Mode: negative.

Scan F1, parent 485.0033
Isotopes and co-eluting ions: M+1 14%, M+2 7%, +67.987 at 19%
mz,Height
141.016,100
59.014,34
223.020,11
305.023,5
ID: Reads as salt cluster ion (C12H18O12Na4K-). (p = 0.81). RT 432 s. Collision energy 35.

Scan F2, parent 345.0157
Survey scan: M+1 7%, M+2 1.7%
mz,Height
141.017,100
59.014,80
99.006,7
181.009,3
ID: Reads as salt cluster ion (C8H13O9Na4-). (p = 0.91). RT 444 s. Collision energy 35.

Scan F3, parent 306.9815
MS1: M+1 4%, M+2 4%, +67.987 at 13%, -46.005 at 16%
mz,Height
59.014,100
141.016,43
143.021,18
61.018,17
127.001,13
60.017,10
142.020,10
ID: Reads as salt cluster ion (C5H10O10PNa2-). (p = 0.94). RT 432 s. Collision energy 35.

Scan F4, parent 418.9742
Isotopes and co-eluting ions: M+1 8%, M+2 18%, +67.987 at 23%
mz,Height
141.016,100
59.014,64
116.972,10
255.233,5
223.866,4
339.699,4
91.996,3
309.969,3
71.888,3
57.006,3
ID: Reads as salt cluster ion (C10H15O10Na2K2-). This scan alone may not settle the call. (p = 0.88). RT 431 s. Collision energy 35.

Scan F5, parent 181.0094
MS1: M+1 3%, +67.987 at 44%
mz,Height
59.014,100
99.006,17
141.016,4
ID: Reads as salt cluster ion (C4H7O5Na2-). (p = 0.97). RT 437 s. Collision energy 35.

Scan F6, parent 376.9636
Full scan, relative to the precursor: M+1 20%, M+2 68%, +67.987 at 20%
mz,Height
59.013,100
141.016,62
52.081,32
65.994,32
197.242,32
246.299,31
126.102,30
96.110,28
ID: Reads as salt cluster ion (C6H13O11PNa2K-). This scan alone may not settle the call. (p = 0.87). RT 432 s. Collision energy 35.

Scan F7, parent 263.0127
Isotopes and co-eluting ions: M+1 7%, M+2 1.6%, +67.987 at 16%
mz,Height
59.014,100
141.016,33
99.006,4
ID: Reads as salt cluster ion (C6H10O7Na3-). (p = 0.97). RT 436 s. Collision energy 35.

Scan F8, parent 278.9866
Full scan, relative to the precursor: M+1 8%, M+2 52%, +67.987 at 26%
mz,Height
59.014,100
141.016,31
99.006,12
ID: Reads as salt cluster ion (C4H10O9PNa2-). (p = 0.97). RT 431 s. Collision energy 35.

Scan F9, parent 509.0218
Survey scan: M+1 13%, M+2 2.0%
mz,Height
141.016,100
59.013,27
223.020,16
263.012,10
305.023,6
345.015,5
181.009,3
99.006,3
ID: Reads as salt cluster ion (C12H19O13Na6-). (p = 0.65). RT 445 s. Collision energy 35.

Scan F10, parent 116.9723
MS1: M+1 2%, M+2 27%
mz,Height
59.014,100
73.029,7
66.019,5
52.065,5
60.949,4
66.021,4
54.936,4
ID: Unassigned. RT 433 s. Collision energy 35.

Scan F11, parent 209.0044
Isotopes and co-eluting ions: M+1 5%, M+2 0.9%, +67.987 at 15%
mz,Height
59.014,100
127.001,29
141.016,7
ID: Reads as salt cluster ion (C5H7O6Na2-). (p = 0.97). RT 432 s. Collision energy 35.

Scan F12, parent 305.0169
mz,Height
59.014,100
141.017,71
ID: Reads as salt cluster ion (C8H12O8Na3-). (p = 0.96). RT 434 s. Collision energy 35.

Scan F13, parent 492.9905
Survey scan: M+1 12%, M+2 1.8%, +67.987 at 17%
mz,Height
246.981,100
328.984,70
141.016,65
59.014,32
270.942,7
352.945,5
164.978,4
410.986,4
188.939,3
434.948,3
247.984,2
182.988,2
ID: Likely inorganic or metal-containing ion. (p = 0.80). RT 445 s. Collision energy 35.

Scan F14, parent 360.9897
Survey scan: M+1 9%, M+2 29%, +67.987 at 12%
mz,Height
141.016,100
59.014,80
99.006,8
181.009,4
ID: Reads as salt cluster ion (C8H13O9Na3K-). (p = 0.94). RT 431 s. Collision energy 35.

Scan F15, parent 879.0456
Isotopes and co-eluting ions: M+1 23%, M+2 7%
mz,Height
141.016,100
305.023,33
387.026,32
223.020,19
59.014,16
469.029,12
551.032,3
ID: Reads as salt cluster ion (C22H33O22Na10-). (p = 0.92). RT 445 s. Collision energy 35.

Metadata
Sample origin: Vibrio cholerae
Mass spectrometer: Thermo Fusion Orbitrap
Sample: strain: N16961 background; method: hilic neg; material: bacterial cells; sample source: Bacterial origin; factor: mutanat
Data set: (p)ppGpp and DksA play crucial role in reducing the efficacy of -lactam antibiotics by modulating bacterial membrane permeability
